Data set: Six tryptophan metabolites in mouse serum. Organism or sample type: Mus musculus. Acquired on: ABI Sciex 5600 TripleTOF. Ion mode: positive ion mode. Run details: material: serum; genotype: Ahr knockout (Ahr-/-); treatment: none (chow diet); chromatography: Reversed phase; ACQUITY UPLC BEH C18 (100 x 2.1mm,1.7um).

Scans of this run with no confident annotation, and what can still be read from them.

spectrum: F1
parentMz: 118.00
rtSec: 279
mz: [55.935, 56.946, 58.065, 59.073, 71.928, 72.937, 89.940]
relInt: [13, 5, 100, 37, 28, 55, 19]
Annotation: Reads as inorganic or metal-containing ion.

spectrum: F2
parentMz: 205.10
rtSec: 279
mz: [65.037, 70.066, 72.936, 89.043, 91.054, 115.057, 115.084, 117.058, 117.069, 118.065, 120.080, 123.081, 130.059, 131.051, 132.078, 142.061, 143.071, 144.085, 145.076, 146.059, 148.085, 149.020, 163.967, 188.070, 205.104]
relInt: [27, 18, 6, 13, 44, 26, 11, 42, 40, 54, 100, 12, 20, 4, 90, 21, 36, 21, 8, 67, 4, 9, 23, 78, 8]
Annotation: No annotation.

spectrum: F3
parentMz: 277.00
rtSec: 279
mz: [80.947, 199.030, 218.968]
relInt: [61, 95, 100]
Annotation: Reads as inorganic or metal-containing ion. This scan alone may not settle the call.

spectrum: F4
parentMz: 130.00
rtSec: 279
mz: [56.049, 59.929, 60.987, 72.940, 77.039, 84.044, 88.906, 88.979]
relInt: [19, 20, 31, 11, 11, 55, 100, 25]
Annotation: Reads as inorganic or metal-containing ion. This scan alone may not settle the call.

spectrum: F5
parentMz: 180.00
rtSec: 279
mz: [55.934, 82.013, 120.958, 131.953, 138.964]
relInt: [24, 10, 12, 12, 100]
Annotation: Reads as inorganic or metal-containing ion. This scan alone may not settle the call.

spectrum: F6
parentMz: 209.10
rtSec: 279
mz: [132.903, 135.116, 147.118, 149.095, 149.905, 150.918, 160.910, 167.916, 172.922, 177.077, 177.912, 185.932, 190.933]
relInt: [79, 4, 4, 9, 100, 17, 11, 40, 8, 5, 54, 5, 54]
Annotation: Reads as inorganic or metal-containing ion.

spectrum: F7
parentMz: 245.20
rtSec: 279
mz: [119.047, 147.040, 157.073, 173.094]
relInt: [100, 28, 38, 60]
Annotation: Reads as inorganic or metal-containing ion. This scan alone may not settle the call.

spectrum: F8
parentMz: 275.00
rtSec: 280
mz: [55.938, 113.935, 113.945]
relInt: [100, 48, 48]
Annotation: Reads as inorganic or metal-containing ion. This scan alone may not settle the call.

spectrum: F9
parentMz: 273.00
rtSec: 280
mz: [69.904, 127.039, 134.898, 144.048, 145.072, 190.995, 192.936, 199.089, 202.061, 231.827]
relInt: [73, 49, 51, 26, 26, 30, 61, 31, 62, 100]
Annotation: Reads as inorganic or metal-containing ion. This scan alone may not settle the call.

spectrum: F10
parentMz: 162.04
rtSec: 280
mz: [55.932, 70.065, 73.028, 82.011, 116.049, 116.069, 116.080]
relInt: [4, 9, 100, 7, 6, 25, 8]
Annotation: Small ions: 73.028 C3H5O2+.

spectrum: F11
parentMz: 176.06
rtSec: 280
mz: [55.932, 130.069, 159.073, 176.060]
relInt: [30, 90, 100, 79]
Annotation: Reads as inorganic or metal-containing ion. This scan alone may not settle the call.

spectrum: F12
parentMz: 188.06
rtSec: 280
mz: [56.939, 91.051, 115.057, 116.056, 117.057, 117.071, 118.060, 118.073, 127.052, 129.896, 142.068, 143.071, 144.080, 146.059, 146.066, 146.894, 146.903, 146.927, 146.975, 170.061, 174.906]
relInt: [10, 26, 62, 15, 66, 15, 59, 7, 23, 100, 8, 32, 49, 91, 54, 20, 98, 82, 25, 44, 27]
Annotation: Reads as inorganic or metal-containing ion. This scan alone may not settle the call.

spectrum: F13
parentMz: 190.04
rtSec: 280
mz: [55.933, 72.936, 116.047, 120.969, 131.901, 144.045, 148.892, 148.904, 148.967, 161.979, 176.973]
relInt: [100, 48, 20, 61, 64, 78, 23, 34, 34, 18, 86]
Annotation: Reads as inorganic or metal-containing ion. This scan alone may not settle the call.

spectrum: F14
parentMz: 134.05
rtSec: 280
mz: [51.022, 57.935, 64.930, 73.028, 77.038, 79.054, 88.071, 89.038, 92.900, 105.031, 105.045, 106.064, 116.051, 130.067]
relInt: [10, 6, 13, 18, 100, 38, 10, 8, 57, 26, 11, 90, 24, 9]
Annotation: Reads as inorganic or metal-containing ion. This scan alone may not settle the call.

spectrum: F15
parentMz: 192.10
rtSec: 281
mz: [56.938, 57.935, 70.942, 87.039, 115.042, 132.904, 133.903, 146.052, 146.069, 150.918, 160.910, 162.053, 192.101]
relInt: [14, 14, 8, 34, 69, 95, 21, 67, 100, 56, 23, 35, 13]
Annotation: Reads as inorganic or metal-containing ion. This scan alone may not settle the call.

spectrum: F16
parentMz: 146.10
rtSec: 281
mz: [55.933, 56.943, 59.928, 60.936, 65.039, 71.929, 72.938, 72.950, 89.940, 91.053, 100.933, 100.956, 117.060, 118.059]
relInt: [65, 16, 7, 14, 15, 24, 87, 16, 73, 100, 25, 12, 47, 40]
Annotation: Reads as inorganic or metal-containing ion. This scan alone may not settle the call.
